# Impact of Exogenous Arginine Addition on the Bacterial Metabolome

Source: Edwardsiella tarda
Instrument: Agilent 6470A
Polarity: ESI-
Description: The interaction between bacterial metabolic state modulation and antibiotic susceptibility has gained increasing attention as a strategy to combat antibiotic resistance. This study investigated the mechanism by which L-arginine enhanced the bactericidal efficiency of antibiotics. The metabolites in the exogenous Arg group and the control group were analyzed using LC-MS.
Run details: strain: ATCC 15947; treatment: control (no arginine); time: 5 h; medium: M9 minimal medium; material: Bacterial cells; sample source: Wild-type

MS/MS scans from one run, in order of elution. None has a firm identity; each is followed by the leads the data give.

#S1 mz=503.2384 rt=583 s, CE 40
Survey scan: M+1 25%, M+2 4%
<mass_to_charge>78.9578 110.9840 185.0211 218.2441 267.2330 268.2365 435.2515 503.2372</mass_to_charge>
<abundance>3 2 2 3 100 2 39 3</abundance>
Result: Ion formula probably C22H41NaO9P-. Another ion of the same compound would help confirm this.

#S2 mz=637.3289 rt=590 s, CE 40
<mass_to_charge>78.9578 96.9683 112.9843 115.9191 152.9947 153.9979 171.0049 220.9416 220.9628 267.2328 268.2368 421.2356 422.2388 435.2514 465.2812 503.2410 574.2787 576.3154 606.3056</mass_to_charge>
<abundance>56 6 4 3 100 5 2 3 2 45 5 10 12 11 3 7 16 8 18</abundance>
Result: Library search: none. Formula candidates: C29H54N2O9PS- (score 0.10, explains 89%).

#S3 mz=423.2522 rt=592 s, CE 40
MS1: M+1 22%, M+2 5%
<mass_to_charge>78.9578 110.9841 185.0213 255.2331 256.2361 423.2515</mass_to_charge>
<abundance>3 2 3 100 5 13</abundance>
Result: Ion formula probably C20H40O7P-. Another ion of the same compound would help confirm this.

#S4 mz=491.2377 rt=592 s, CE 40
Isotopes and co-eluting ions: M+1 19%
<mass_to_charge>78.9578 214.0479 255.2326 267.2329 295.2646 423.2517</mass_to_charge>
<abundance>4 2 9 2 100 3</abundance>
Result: Ion formula C21H41NaO9P-; adduct and structure open. Another ion of the same compound would help confirm this.

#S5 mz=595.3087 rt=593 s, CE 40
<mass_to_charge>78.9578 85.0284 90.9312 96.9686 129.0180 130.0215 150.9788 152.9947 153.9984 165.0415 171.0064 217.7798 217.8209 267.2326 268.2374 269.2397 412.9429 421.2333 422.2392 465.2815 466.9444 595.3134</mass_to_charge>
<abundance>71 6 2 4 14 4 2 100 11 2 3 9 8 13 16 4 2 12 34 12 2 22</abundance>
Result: Likely formula C27H50NO11P ([M-H]-, ion C27H49NO11P-). Class: Glycerophospholipids. What was isolated is the M+1 isotope of that ion.

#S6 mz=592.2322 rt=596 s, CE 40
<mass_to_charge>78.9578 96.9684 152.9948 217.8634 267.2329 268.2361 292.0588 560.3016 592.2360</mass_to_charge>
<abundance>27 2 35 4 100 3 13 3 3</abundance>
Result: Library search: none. Formula candidates: C29H39NO10P- (score 0.29, explains 78%). The spectrum may be mixed.

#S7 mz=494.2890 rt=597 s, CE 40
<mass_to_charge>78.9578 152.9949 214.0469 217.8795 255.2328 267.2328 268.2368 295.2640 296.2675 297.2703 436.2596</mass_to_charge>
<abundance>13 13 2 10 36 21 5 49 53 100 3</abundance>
<ann>"O3P-" "C3H6O5P-" "" "" "C16H31O2-" "C17H31O2-" "" "C19H35O2-" "" "" ""</ann>
Result: Likely formula C23H46NO8P ([M-H]-, ion C23H45NO8P-). Class: Glycerophospholipids. This scan alone may not settle the call. The spectrum may be mixed.
Structure candidates for C23H46NO8P [M-H]-, most likely first: CCCCCCCC=CCCCCCCCC(=O)OCC(O)COP(=O)(O)OCC(N)CO (in silico): 0.13 | CCCCCCC1CC1CCCCCCCC(=O)OCC(O)COP(=O)(O)OCC(N)CO (in silico): 0.03 | none of these: 0.84

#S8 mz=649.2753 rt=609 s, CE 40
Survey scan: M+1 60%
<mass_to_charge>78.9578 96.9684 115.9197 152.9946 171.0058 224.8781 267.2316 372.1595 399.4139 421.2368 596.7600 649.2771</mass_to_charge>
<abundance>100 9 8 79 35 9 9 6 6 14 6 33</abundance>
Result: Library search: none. Formula candidates: C33H46O11P- (score 0.24, explains 78%).

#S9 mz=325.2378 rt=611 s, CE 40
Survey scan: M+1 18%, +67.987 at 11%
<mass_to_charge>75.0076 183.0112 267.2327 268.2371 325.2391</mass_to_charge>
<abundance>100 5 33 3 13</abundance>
<ann>"C2H3O3-" "" "C17H31O2-" "" "C19H33O4- precursor"</ann>
Result: Tentatively the lipid FA 17:1 ester of glycolic acid (C19H34O4, [M-H]-).

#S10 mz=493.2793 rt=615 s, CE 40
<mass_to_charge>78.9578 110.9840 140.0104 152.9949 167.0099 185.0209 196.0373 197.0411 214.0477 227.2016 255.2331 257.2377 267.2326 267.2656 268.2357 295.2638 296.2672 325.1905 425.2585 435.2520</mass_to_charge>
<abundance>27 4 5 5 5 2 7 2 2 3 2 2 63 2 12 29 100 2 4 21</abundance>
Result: Ion formula probably C23H43NO8P-. What was isolated is the M+1 isotope of that ion.

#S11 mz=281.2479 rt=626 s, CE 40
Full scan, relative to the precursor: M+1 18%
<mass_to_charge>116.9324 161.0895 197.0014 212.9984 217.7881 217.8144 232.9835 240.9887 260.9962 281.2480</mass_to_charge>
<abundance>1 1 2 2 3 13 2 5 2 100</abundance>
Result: Ion formula C18H33O2-; adduct and structure open.

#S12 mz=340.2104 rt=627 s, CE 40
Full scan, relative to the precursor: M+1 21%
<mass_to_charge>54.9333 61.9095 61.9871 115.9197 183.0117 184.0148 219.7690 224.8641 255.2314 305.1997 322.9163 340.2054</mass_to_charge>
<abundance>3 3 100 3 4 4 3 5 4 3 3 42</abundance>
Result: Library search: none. Formula candidates: C18H30NO5- (score 0.31, explains 42%).

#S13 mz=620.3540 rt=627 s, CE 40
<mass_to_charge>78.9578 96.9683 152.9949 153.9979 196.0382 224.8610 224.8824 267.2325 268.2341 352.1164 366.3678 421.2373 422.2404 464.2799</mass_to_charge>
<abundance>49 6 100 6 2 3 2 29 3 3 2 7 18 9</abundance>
<ann>"O3P-" "H2O4P-" "C3H6O5P-" "" "" "" "" "C17H31O2-" "" "" "" "" "" ""</ann>
Result: Likely formula C30H56NO10P ([M-H]-, ion C30H55NO10P-). Class: Glycerophospholipids. The spectrum may be mixed.
Structure candidates for C30H56NO10P [M-H]-, most likely first: CCCCCCCC=CCCCCCCCC(=O)OCC(O)COP(=O)(O)OCC(NC(=O)CCCCCC)C(=O)O: 0.30 | none of these: 0.70

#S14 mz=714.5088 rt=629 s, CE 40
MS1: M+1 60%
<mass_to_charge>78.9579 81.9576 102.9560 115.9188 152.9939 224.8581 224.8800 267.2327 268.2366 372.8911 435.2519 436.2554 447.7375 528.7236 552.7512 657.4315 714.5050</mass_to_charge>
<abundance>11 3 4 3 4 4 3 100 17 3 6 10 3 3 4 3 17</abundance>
<ann>"O3P-" "" "" "" "" "" "" "C17H31O2-" "" "" "" "" "" "" "" "" "C39H73NO8P- precursor"</ann>
Result: Ion formula probably C39H73NO8P-.
Structure candidates for C39H74NO8P [M-H]-, most likely first: CCCCCCCC=CCCCCCCCC(=O)NCCOP(=O)(O)OCC(O)COC(=O)CCCCCCCC=CCCCCCCC: 0.09 | CCCCCCC1CC1CCCCCCCC(=O)OCC(COP(=O)(O)OCCN)OC(=O)CCCCCCCC1CC1CCCCCC: 0.05 | none of these: 0.86

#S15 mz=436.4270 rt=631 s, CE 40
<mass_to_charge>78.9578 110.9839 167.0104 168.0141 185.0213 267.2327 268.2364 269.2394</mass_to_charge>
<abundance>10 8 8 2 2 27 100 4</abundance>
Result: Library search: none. Formula candidates: C27H54N3O- (score 0.14, explains 32%). The spectrum may be mixed.
